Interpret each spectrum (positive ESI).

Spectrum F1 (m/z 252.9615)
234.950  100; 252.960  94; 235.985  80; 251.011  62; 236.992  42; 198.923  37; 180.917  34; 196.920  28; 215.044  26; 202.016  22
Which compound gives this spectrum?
Likely inorganic or metal-containing ion. (p = 0.65). RT = 1.1 min

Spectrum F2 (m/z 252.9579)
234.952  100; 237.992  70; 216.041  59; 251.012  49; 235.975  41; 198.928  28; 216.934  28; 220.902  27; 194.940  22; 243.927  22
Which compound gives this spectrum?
Likely inorganic or metal-containing ion. (p = 0.65). RT = 1.3 min

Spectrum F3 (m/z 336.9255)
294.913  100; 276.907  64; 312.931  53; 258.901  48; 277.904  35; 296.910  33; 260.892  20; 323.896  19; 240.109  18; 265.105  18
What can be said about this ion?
Likely inorganic or metal-containing ion. (p = 0.65). RT = 1.7 min

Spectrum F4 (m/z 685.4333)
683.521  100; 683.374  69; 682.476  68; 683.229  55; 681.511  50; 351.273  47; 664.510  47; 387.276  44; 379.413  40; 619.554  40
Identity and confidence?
Best ion formula, uncertain: C42H63NaO4P+. Another ion of the same compound would help confirm this. Much of the strong signal is not assigned to this ion. RT = 10.5 min

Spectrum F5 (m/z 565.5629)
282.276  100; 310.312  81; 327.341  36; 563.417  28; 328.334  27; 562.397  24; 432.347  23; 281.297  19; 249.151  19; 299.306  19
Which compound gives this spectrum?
Best ion formula, uncertain: C36H73N2O2+. This scan alone may not settle the call. Much of the strong signal is not assigned to this ion. RT = 10.8 min

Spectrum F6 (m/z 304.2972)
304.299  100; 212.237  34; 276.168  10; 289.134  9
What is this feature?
Best ion formula, uncertain: C21H38N+. (p = 0.55). RT = 11.7 min.
Assigned peaks: 212.237 C14H30N+ | 304.299 C21H38N+ precursor

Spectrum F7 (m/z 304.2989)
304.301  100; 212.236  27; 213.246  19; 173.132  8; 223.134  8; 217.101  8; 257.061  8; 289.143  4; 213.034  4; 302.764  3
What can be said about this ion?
Best ion formula, uncertain: C21H38N+. RT = 11.7 min

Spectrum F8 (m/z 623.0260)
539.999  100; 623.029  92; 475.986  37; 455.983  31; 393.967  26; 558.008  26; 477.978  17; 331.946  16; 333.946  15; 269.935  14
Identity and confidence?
Likely inorganic or metal-containing ion. (p = 0.65). RT = 12.2 min

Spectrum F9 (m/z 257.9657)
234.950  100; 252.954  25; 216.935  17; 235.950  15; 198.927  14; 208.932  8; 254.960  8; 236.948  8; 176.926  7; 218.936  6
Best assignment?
Likely inorganic or metal-containing ion. (p = 0.80). RT = 12.4 min

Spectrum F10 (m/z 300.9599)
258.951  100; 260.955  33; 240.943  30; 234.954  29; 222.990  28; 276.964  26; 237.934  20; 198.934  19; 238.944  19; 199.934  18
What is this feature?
Likely inorganic or metal-containing ion. (p = 0.65). RT = 12.4 min

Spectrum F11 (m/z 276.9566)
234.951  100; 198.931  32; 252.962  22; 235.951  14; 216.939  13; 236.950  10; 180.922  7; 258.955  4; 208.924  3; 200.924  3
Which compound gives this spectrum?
Likely inorganic or metal-containing ion. (p = 0.80). RT = 12.5 min

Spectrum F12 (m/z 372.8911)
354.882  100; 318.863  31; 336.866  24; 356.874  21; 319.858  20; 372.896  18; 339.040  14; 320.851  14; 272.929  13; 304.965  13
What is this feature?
Likely inorganic or metal-containing ion. (p = 0.65). RT = 12.8 min

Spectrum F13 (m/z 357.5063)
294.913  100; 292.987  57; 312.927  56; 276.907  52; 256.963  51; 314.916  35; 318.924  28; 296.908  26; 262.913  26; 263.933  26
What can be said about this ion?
Likely inorganic or metal-containing ion. (p = 0.65). RT = 12.9 min

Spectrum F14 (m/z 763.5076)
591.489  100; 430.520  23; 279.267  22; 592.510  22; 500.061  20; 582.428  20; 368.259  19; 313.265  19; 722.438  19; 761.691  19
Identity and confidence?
Best ion formula, uncertain: C40H76O11P+. This scan alone may not settle the call. RT = 13.5 min

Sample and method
Species: Cyanobacteria
Acquired on: microTOF LC
Study design: Extracts of freshwater cyanobacteria strains from a culture collection were profiled by LC-MS. Crude extracts and selected fractions (75% and 100% MeOH) after C8 chromatography were analysed. No explicit comparison is designed.
Preparation in this study: Crude extracts and 75% and 100% MeOH fractions after C8 chromatography; analysed by LC-MS on a microTOF LC instrument.
Run details: material: culture extract; method: microTOF LC; setting: freshwater
Dataset: Freshwater Cyanobacteria Crudes and Fractions University of Hawaii at Manoa
Tags: Freshwater Cyanobacteria
MassIVE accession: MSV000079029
